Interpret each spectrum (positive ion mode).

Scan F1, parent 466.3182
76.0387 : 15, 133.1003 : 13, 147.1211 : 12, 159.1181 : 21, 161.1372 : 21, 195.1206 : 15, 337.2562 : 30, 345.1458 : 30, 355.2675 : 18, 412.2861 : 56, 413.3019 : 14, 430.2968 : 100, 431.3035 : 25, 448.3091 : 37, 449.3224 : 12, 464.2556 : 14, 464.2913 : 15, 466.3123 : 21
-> [M+H]+ of C26H43NO6; a weak lead is glycohyocholic acid, CC(CCC(=O)NCC(=O)O)C1CCC2C3C(O)C(O)C4CC(O)CCC4(C)C3CCC12C or something close to it. Class: Steroids and steroid derivatives. Retention 266 s.
Annotated peaks: 448.3091 C26H42NO5+; 430.2968 C26H40NO4+; 412.2861 C26H38NO3+; 355.2675 C24H35O2+; 337.2562 C24H33O+; 159.1181 C12H15+; 133.1003 C10H13+; 76.0387 C2H6NO2+

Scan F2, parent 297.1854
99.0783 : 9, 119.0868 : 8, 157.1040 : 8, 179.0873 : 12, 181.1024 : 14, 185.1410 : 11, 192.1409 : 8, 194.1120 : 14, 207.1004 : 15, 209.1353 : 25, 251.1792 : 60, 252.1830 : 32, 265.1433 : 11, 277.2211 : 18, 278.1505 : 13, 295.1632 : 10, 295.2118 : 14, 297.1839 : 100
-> Best ion formula, uncertain: C20H25O2+. Retention 267 s.

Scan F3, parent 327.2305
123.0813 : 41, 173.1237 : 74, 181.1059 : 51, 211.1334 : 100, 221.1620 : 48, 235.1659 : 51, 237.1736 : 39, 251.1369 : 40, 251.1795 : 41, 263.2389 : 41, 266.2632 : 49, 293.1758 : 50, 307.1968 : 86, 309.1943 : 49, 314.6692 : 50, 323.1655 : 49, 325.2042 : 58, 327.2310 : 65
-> Best ion formula, uncertain: C22H31O2+. This scan alone may not settle the call. Much of the strong signal is not assigned to this ion. Retention 268 s.

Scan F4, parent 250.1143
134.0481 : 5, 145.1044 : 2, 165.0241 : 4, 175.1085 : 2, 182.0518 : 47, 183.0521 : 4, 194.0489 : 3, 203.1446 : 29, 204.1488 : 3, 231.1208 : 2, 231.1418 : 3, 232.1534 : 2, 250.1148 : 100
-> Tentatively N-(3-methylbut-2-enyl)-2-methylsulfanyl-7H-purin-6-amine, CSc1nc(NCC=C(C)C)c2[nH]cnc2n1 (C11H15N5S, [M+H]+). Retention 270 s.
Chance of each structure for C11H15N5S [M+H]+: 58% N-(3-methylbut-2-enyl)-2-methylsulfanyl-7H-purin-6-amine, CSc1nc(NCC=C(C)C)c2[nH]cnc2n1; 42% something else
Annotated peaks: 250.1148 C11H16N5S+ precursor; 194.0489 C7H8N5S+; 182.0518 C6H8N5S+; 165.0241 C6H5N4S+; 134.0481 C5H4N5+

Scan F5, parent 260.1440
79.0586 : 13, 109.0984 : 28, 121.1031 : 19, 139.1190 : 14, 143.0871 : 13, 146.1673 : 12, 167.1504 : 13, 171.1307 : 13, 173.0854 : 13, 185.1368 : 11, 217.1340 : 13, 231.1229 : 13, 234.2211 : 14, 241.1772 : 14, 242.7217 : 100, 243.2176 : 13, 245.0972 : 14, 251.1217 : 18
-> Low-mass fragments fit 146.1673 C7H20N3+, 121.1031 C9H13+. No formula scored well. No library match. Retention 273 s.

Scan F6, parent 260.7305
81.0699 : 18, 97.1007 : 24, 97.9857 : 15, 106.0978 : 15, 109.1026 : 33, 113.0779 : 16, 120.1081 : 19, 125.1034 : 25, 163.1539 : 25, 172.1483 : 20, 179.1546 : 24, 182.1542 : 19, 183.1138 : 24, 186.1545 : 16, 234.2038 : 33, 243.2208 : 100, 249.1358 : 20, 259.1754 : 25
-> No formula scored well. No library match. Retention 275 s.

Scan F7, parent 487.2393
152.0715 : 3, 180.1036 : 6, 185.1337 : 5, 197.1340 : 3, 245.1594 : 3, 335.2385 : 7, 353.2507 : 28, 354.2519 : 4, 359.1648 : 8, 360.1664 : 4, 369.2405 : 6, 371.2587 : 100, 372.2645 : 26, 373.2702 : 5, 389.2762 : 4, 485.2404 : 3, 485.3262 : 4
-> Best ion formula, uncertain: C24H39O8S+. This scan alone may not settle the call. Retention 276 s.

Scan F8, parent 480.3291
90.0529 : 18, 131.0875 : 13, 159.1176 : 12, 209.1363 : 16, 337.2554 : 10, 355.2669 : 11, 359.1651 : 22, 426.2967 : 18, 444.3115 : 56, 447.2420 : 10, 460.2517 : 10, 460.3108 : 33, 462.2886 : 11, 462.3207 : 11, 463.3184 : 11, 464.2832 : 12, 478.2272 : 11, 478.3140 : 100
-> Best ion formula, uncertain: C27H46NO6+. This scan alone may not settle the call. Retention 277 s.

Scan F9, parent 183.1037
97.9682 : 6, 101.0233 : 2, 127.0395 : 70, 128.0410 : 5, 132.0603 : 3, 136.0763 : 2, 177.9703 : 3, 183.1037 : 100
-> C10H15O3+; most likely C10H14O3 as [M+H]+. No structure assigned. This scan alone may not settle the call. Retention 280 s.
Chance of each structure for C10H14O3 [M+H]+: 10% 3-butoxy-2-methylpyran-4-one, CCCCOc1c(C)occc1=O; 90% something else
Annotated peaks: 183.1037 C10H15O3+ precursor; 127.0395 C6H7O3+

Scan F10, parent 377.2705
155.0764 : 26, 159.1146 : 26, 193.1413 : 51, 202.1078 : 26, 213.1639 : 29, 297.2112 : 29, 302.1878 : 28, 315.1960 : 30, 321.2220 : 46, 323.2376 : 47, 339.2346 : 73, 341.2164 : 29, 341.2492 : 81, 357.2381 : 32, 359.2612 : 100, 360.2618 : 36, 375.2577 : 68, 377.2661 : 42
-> Composition C23H37O4+; not identified further. Retention 280 s.

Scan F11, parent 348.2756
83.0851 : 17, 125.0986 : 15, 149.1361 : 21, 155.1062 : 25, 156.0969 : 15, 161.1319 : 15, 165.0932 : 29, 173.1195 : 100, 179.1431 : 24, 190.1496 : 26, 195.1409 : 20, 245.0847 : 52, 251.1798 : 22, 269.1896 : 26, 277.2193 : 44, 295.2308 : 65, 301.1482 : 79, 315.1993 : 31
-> Best ion formula, uncertain: C18H38NO5+. Retention 293 s.
Annotated peaks: 295.2308 C18H31O3+; 277.2193 C18H29O2+; 179.1431 C12H19O+; 173.1195 C9H17O3+; 165.0932 C10H13O2+; 161.1319 C12H17+; 155.1062 C9H15O2+; 125.0986 C8H13O+; 83.0851 C6H11+

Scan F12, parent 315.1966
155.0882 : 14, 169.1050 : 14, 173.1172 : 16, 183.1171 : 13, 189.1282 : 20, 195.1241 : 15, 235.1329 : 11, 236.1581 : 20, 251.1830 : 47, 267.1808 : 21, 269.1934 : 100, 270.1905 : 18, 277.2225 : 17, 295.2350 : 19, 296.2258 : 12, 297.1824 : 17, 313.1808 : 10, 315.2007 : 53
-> C20H27O3+; most likely C20H26O3 as [M+H]+. No structure assigned. Retention 293 s.
Annotated peaks: 315.2007 C20H27O3+ precursor; 269.1934 C19H25O+; 251.1830 C19H23+; 235.1329 C14H19O3+; 189.1282 C13H17O+; 183.1171 C14H15+; 173.1172 C9H17O3+; 155.0882 C12H11+

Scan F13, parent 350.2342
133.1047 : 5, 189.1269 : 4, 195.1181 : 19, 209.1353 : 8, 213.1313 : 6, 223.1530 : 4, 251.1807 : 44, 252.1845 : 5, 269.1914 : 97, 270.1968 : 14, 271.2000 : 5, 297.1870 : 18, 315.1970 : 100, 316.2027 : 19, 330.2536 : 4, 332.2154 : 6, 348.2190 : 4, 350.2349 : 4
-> [M+NH4]+ of C20H28O4; a weak lead is CC(C)(O)c1ccc2c(c1)C(O)CC1C(C)(C(=O)O)CCCC21C or something close to it. Retention 307 s.
Chance of each structure for C20H28O4 [M+NH4]+: 27% CC(C)(O)c1ccc2c(c1)C(O)CC1C(C)(C(=O)O)CCCC21C; 12% CC(CO)c1ccc2c(c1)C(O)CC1C(C)(C(=O)O)CCCC21C; 5% 1beta,7beta-Dihydroxydehydroabietic acid, CC(C)c1ccc2c(c1)C(O)CC1C(C)(C(=O)O)CCC(O)C21C; 3% CC(C)(O)c1ccc2c(c1)CCC1C(C)(C(=O)O)CCC(O)C21C; 3% CC(O)(CO)c1ccc2c(c1)CCC1C(C)(C(=O)O)CCCC21C; 50% something else
Annotated peaks: 350.2349 C20H32NO4+ precursor; 315.1970 C20H27O3+; 297.1870 C20H25O2+; 269.1914 C19H25O+; 251.1807 C19H23+; 189.1269 C13H17O+

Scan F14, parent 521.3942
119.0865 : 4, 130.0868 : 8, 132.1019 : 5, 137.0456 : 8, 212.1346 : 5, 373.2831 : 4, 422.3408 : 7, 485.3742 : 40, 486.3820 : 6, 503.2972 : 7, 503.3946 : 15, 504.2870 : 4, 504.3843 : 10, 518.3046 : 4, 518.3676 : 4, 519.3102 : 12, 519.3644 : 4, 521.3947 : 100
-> Best ion formula, uncertain: C30H53N2O5+. Retention 312 s.
Annotated peaks: 521.3947 C30H53N2O5+ precursor; 485.3742 C30H49N2O3+; 137.0456 C4H9O5+; 132.1019 C6H14NO2+; 130.0868 C6H12NO2+; 119.0865 C9H11+

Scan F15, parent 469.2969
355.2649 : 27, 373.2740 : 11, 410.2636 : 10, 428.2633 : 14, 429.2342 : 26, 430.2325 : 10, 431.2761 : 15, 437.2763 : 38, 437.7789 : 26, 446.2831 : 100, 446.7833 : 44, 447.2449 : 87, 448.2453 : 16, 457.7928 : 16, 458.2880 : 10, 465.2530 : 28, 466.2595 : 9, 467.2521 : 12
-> Best ion formula, uncertain: C29H41O5+. Possibly formed in the source. Much of the strong signal is not assigned to this ion. Retention 323 s.

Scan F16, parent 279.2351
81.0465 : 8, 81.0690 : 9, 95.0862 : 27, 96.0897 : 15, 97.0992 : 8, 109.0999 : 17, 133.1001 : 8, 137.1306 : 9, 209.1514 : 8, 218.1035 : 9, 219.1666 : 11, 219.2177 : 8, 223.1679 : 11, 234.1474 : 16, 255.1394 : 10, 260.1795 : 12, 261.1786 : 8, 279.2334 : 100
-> Best ion formula, uncertain: C18H31O2+. Retention 326 s.

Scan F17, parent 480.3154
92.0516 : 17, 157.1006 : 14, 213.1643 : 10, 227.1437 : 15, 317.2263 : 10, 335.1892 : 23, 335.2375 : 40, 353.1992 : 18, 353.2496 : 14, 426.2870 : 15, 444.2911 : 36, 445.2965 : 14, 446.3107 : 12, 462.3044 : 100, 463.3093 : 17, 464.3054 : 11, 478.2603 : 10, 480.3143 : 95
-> [M+H]+ of C27H45NO4S; a weak lead is CSCCNC(=O)CCC(C)C1CCC2C3C(=O)CC4CC(O)CCC4(C)C3CC(O)C12C or something close to it. Class: Steroids and steroid derivatives. Retention 328 s.
Chance of each structure for C27H45NO4S [M+H]+: 42% CSCCNC(=O)CCC(C)C1CCC2C3C(=O)CC4CC(O)CCC4(C)C3CC(O)C12C; 58% something else
Annotated peaks: 480.3143 C27H46NO4S+ precursor; 462.3044 C27H44NO3S+; 444.2911 C27H42NO2S+; 426.2870 C27H40NOS+; 335.2375 C24H31O+; 317.2263 C24H29+; 227.1437 C16H19O+; 213.1643 C16H21+; 157.1006 C12H13+

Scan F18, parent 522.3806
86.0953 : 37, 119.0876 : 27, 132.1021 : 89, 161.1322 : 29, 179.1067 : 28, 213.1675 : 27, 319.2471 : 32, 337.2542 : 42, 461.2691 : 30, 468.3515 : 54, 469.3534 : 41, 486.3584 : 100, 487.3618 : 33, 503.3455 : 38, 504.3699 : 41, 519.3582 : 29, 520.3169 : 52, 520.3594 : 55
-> Neutral losses: H2O to 504.3699, 2 H2O to 486.3584, 3 H2O to 468.3515. Low-mass fragments fit 86.0953 C5H12N+. Possible markers: 86.0953 (leucine or isoleucine immonium). No formula scored well. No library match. Retention 328 s.

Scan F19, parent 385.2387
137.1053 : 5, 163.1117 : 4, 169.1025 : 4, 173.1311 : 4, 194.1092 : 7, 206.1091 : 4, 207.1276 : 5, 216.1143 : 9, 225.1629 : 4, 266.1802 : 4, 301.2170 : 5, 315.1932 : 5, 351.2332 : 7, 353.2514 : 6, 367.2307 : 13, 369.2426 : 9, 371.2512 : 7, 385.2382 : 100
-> Best ion formula, uncertain: C24H33O4+. Retention 329 s.

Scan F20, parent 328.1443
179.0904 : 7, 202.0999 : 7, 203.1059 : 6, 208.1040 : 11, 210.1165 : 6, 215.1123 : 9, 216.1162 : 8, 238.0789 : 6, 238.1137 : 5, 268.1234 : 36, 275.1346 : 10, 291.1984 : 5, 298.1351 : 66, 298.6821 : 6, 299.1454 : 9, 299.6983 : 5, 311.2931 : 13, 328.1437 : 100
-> Neutral losses: CH2O to 298.1351, C2H4O2 to 268.1234. No formula scored well. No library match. Retention 330 s.

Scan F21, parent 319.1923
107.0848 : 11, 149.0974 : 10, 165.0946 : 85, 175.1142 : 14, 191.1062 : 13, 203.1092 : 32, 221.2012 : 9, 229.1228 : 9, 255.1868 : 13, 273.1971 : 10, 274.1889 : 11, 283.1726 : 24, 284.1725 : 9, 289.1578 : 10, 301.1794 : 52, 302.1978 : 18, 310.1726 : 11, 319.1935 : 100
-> Composition C19H27O4+; not identified further. Retention 334 s.

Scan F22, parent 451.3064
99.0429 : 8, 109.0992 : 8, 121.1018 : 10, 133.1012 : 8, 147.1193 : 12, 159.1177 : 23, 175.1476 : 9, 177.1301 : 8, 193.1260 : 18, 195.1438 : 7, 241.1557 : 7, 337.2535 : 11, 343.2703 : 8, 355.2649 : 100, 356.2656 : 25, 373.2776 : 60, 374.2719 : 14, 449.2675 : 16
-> Best ion formula, uncertain: C26H43O6+. Retention 335 s.
Annotated peaks: 373.2776 C24H37O3+; 355.2649 C24H35O2+; 337.2535 C24H33O+; 177.1301 C12H17O+; 175.1476 C13H19+; 159.1177 C12H15+; 147.1193 C11H15+; 133.1012 C10H13+; 121.1018 C9H13+; 99.0429 C5H7O2+

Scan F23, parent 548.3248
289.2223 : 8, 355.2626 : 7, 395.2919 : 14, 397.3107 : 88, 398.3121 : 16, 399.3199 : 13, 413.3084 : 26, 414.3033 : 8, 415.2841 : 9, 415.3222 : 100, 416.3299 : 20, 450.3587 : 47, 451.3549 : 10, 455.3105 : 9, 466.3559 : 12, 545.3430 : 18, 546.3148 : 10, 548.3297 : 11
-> Best ion formula, uncertain: C27H50NO8S+. This scan alone may not settle the call. Retention 347 s.
Annotated peaks: 548.3297 C27H50NO8S+ precursor; 466.3559 C27H48NO5+; 455.3105 C22H47O7S+; 450.3587 C27H48NO4+; 415.3222 C24H47O3S+; 415.2841 C26H39O4+; 413.3084 C24H45O3S+; 355.2626 C24H35O2+; 289.2223 C16H33O2S+

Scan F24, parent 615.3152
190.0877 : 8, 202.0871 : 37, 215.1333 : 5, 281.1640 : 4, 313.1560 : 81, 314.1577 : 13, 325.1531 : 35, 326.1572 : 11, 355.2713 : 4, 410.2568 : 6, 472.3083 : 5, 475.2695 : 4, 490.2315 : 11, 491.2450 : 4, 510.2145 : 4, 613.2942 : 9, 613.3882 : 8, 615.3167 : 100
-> C33H44N4NaO6+; most likely C33H44N4O6 as [M+Na]+. No structure assigned. Retention 347 s.
Chance of each structure for C33H44N4O6 [M+Na]+: 27% CCC1=C(C)C(Cc2[nH]c(Cc3[nH]c(CC4NC(=O)C(CC)=C4C)c(C)c3CCC(=O)O)c(CCC(=O)O)c2C)NC1=O; 26% Urobilinogen, CCC1=C(C)C(Cc2[nH]c(Cc3[nH]c(CC4NC(=O)C(C)=C4CC)c(C)c3CCC(=O)O)c(CCC(=O)O)c2C)NC1=O; 47% something else
Annotated peaks: 615.3167 C33H44N4NaO6+ precursor; 472.3083 C28H42NO5+; 190.0877 C11H12NO2+

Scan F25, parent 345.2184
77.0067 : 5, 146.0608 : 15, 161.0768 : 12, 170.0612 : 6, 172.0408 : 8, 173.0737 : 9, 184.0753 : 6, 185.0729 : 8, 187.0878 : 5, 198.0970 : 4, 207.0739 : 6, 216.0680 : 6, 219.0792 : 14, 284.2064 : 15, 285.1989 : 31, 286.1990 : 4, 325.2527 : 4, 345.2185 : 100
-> C20H29N2O3+; most likely C20H28N2O3 as [M+H]+. No structure assigned. This scan alone may not settle the call. Retention 351 s.
Annotated peaks: 345.2185 C20H29N2O3+ precursor; 285.1989 C18H25N2O+; 219.0792 C11H11N2O3+; 216.0680 C12H10NO3+; 187.0878 C11H11N2O+; 185.0729 C11H9N2O+; 184.0753 C12H10NO+; 173.0737 C10H9N2O+; 172.0408 C10H6NO2+; 170.0612 C11H8NO+; 146.0608 C9H8NO+

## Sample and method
Source: Mus musculus
Acquired on: maXis
Preparation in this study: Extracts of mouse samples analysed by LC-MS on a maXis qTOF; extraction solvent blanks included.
Genotype: Cd8a knockout
Model: MUP-uPA
Study: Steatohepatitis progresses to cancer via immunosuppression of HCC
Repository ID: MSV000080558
